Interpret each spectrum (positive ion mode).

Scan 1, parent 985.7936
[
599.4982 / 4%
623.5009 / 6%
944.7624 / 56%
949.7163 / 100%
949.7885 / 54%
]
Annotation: Ion formula probably C63H105N2O6+. This ion alone may not settle the call. It comes off at 602 s.

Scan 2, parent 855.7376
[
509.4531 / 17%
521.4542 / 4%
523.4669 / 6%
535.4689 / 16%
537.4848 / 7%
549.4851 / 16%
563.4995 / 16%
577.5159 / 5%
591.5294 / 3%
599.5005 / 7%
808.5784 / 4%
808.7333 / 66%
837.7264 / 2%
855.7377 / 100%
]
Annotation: Ion formula probably C55H99O6+. It comes off at 616 s.
Annotated peaks: 509.4531 C32H61O4+; 521.4542 C33H61O4+; 535.4689 C34H63O4+; 537.4848 C34H65O4+; 549.4851 C35H65O4+; 563.4995 C36H67O4+; 577.5159 C37H69O4+; 599.5005 C39H67O4+; 808.7333 C54H96O4+•; 855.7377 C55H99O6+ (precursor)

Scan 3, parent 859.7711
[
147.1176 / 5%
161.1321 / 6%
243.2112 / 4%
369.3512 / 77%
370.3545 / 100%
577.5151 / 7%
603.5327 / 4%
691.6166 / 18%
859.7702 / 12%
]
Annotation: Ion formula probably C55H103O6+. It comes off at 639 s.

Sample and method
Sample metadata: run type: pooled QC
Title: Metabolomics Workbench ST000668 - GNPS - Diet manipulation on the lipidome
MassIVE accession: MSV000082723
